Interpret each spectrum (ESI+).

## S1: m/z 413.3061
69.070:0.18 C5H9+
72.081:0.30
81.070:0.48 C6H9+
93.070:0.16 C7H9+
95.086:0.42 C7H11+
97.101:0.21 C7H13+
105.070:0.16 C8H9+
107.049:0.32 C7H7O+
107.086:0.20 C8H11+
108.053:0.19
109.101:0.36 C8H13+
118.086:1.00
119.086:0.27 C9H11+
121.101:0.29 C9H13+
123.080:0.18 C8H11O+
123.117:0.25 C9H15+
133.101:0.25 C10H13+
135.117:0.18 C10H15+
145.101:0.16 C11H13+
147.117:0.23 C11H15+
159.117:0.45 C12H15+
161.132:0.18 C12H17+
165.091:0.16 C10H13O2+
216.105:0.20
229.159:0.23 C16H21O+ (loss of C11H20O2)
303.231:0.17 C20H31O2+ (loss of C7H10O)
395.293:0.44 C27H39O2+ (loss of H2O)
413.307:0.42 C27H41O3+ (precursor)
Annotation: The ion is C27H41O3+. Class: Steroids and steroid derivatives. (p = 0.92). It comes off at 256 s.
Chance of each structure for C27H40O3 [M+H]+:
  Calcipotriol, C=C1C(=CC=C2CCCC3(C)C2CCC3C(C)C=CC(O)C2CC2)CC(O)CC1O 0.10
  something else 0.90

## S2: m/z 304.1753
113.060:1.00 C6H9O2+ (loss of C8H17NO4)
114.063:0.05
180.102:0.04
205.106:0.07 C9H17O5+ (loss of C5H9NO)
214.111:0.17
223.117:0.38 C9H19O6+ (loss of C5H7N)
232.122:0.33
241.127:0.17
Annotation: [M+NH4]+ of C14H22O6; best candidate, uncertain: C=C(C)C(=O)OCCOCCOCCOC(=O)C(=C)C. (p = 0.68). It comes off at 256 s.
Chance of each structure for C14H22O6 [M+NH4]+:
  C=C(C)C(=O)OCCOCCOCCOC(=O)C(=C)C 0.68
  something else 0.32

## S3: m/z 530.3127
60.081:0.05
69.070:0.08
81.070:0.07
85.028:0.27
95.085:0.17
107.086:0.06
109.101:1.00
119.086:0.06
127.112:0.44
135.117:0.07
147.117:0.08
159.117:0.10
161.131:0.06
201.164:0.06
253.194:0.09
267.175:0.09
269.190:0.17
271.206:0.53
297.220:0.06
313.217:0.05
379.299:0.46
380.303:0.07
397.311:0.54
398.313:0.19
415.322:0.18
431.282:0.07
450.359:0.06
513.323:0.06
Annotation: By mass alone: 159.117 C12H15+, 147.117 C11H15+, 135.117 C10H15+, 127.112 C8H15O+, 119.086 C9H11+, 109.101 C8H13+, 107.086 C8H11+, 95.085 C7H11+, 85.028 C4H5O2+, 81.070 C6H9+, 69.070 C5H9+, 60.081 C3H10N+. Commonly read as 85.028 (the acylcarnitine marker), though other structures fit. Tentative formulas, best first: C30H44NO7+ 0.20. It comes off at 257 s.

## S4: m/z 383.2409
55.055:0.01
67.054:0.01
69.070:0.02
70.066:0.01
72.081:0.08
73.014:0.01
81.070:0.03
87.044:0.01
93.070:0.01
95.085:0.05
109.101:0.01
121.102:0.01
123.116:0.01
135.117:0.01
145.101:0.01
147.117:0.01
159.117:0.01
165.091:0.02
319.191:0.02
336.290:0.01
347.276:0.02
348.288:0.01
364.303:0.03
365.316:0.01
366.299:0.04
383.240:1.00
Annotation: By mass alone: 159.117 C12H15+, 147.117 C11H15+, 145.101 C11H13+, 135.117 C10H15+, 123.116 C9H15+, 121.102 C9H13+, 109.101 C8H13+, 95.085 C7H11+, 93.070 C7H9+, 87.044 C4H7O2+, 81.070 C6H9+, 72.081 C4H10N+, 70.066 C4H8N+, 69.070 C5H9+, 67.054 C5H7+, 55.055 C4H7+. It comes off at 258 s.

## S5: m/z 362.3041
57.070:0.05 C4H9+
58.066:0.17 C3H8N+
67.055:0.08 C5H7+
71.049:0.20 C4H7O+
81.070:0.10 C6H9+
83.086:0.03 C6H11+
91.054:0.49 C7H7+
92.058:0.03
93.070:0.03 C7H9+
95.086:0.07 C7H11+
99.081:0.03 C6H11O+
107.086:0.03 C8H11+
109.101:0.08 C8H13+
123.117:0.04 C9H15+
125.096:0.04 C8H13O+
135.117:0.03 C10H15+
155.107:0.05 C9H15O2+
155.143:0.12 C10H19O+
159.117:0.03 C12H15+
173.117:0.12
189.112:0.05
227.164:0.07
270.242:0.23 C16H32NO2+ (loss of C7H8)
271.245:0.05
275.200:0.05 C18H27O2+ (loss of C5H13N)
277.216:0.04 C18H29O2+ (loss of C5H11N)
293.210:0.05
362.305:1.00 C23H40NO2+ (precursor)
Annotation: Ion formula probably C23H40NO2+. This scan alone may not settle the call. (p = 0.70). It comes off at 259 s.

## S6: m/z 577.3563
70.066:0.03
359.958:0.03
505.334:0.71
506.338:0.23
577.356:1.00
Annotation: Ion formula probably C27H54NaO11+. This scan alone may not settle the call. (p = 0.73). It comes off at 259 s.
Chance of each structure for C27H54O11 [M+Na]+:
  CCCCCCCCOCCOCCOCCOCCOCCOCCOCCOCCOCCC(=O)O 0.32
  something else 0.68

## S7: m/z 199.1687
57.034:1.00 C3H5O+ (loss of C9H18O)
69.070:0.04 C5H9+ (loss of C7H14O2)
74.097:0.14
75.044:0.11 C3H7O2+ (loss of C9H16)
81.070:0.08 C6H9+ (loss of C6H14O2)
85.065:0.09 C5H9O+ (loss of C7H14O)
100.076:0.05
107.086:0.04 C8H11+ (loss of C4H12O2)
109.101:0.20 C8H13+ (loss of C4H10O2)
123.117:0.12 C9H15+ (loss of C3H8O2)
125.003:0.06
128.951:0.19
135.945:0.06
146.961:0.10
158.003:0.04
158.961:0.07
163.148:0.04 C12H19+ (loss of 2 H2O)
181.158:0.08 C12H21O+ (loss of H2O)
Annotation: Ion C12H23O2+, likely [M+H]+ of C12H22O2; structure open. (p = 0.88). It comes off at 260 s.

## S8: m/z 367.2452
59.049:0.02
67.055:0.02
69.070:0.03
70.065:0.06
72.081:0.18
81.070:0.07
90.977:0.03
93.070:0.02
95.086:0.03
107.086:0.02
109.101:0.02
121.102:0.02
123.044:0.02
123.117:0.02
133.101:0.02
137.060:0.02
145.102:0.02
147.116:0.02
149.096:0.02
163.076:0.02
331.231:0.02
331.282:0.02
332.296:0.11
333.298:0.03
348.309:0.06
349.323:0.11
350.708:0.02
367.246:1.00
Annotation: By mass alone: 147.116 C11H15+, 145.102 C11H13+, 133.101 C10H13+, 123.117 C9H15+, 121.102 C9H13+, 109.101 C8H13+, 107.086 C8H11+, 95.086 C7H11+, 93.070 C7H9+, 81.070 C6H9+, 72.081 C4H10N+, 70.065 C4H8N+, 69.070 C5H9+, 67.055 C5H7+, 59.049 C3H7O+. Commonly read as 70.065 (proline immonium), though other structures fit. It comes off at 260 s.

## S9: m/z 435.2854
69.070:0.10 C5H9+
81.070:0.15 C6H9+
93.070:0.10 C7H9+
95.085:0.12 C7H11+
107.085:0.06 C8H11+
109.101:0.12 C8H13+
121.040:0.23 C6H5N2O+
121.101:0.16 C9H13+
124.039:0.09 C6H6NO2+
139.050:1.00 C6H7N2O2+
139.112:0.12 C9H15O+
417.275:0.20 C24H37N2O4+ (loss of H2O)
418.276:0.06
435.284:0.71 C24H39N2O5+ (precursor)
Annotation: Ion C24H39N2O5+, likely [M+H]+ of C24H38N2O5; structure open. (p = 0.87). It comes off at 260 s.

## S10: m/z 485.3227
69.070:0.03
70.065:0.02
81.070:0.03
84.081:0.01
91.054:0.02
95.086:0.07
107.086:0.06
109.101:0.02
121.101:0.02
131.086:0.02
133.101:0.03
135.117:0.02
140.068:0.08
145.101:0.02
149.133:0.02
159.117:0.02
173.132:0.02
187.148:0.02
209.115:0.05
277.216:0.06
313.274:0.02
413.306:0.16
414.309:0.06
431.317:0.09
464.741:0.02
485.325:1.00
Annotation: By mass alone: 173.132 C13H17+, 159.117 C12H15+, 149.133 C11H17+, 145.101 C11H13+, 135.117 C10H15+, 133.101 C10H13+, 131.086 C10H11+, 121.101 C9H13+, 109.101 C8H13+, 107.086 C8H11+, 95.086 C7H11+, 91.054 C7H7+, 84.081 C5H10N+, 81.070 C6H9+, 70.065 C4H8N+, 69.070 C5H9+. It comes off at 261 s.

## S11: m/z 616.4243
59.050:0.85 C3H7O+
103.075:0.17 C5H11O2+
117.091:0.09 C6H13O2+
131.070:1.00 C6H11O3+
132.074:0.06
140.068:0.07
Annotation: Ion C29H62NO12+, likely [M+NH4]+ of C29H58O12; structure open. (p = 0.72). It comes off at 262 s.

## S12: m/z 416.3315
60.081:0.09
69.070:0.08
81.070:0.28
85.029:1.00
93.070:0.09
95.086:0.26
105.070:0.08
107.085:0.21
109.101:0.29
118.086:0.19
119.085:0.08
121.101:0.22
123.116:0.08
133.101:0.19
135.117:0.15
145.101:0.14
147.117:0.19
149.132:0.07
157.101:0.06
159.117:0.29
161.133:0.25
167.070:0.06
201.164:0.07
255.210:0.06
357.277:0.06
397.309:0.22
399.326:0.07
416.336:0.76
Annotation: By mass alone: 161.133 C12H17+, 159.117 C12H15+, 157.101 C12H13+, 149.132 C11H17+, 147.117 C11H15+, 145.101 C11H13+, 135.117 C10H15+, 133.101 C10H13+, 123.116 C9H15+, 121.101 C9H13+, 119.085 C9H11+, 118.086 C5H12NO2+, 109.101 C8H13+, 107.085 C8H11+, 105.070 C8H9+, 95.086 C7H11+, 93.070 C7H9+, 85.029 C4H5O2+, 81.070 C6H9+, 69.070 C5H9+, 60.081 C3H10N+. Commonly read as 85.029 (the acylcarnitine marker), though other structures fit. It comes off at 262 s.

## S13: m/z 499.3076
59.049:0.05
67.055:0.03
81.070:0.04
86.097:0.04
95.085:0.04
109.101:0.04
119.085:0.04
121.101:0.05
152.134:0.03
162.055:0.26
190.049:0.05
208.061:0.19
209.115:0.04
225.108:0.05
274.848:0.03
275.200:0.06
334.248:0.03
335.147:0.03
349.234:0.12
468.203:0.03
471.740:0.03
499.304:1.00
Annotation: By mass alone: 121.101 C9H13+, 119.085 C9H11+, 109.101 C8H13+, 95.085 C7H11+, 86.097 C5H12N+, 81.070 C6H9+, 67.055 C5H7+, 59.049 C3H7O+. Commonly read as 86.097 (leucine or isoleucine immonium), though other structures fit. It comes off at 262 s.

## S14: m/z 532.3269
67.055:0.10 C5H7+
81.070:0.11 C6H9+
93.070:0.08 C7H9+
95.085:0.25 C7H11+
107.085:0.07 C8H11+
109.101:1.00 C8H13+
110.104:0.08
121.101:0.11 C9H13+
127.112:0.57 C8H15O+
135.117:0.21 C10H15+
145.101:0.09 C11H13+
147.116:0.28 C11H15+
157.101:0.09 C12H13+
161.133:0.08 C12H17+
165.127:0.08 C11H17O+
183.100:0.09 C10H15O3+
183.116:0.08 C14H15+
197.132:0.08 C15H17+
229.142:0.37 C12H21O4+
251.179:0.35 C19H23+
253.194:0.10 C19H25+
255.210:0.28 C19H27+
363.304:0.65
364.309:0.09
381.314:0.59
382.318:0.27
399.326:0.52
400.328:0.21
Annotation: Ion formula probably C27H50NO7S+. (p = 0.54). It comes off at 263 s.

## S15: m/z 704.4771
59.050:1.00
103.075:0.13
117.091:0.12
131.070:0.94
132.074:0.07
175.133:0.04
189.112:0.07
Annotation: By mass alone: 117.091 C6H13O2+, 59.050 C3H7O+. It comes off at 263 s.

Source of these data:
Species: Mus musculus
Mass spectrometer: Q Exactive
Study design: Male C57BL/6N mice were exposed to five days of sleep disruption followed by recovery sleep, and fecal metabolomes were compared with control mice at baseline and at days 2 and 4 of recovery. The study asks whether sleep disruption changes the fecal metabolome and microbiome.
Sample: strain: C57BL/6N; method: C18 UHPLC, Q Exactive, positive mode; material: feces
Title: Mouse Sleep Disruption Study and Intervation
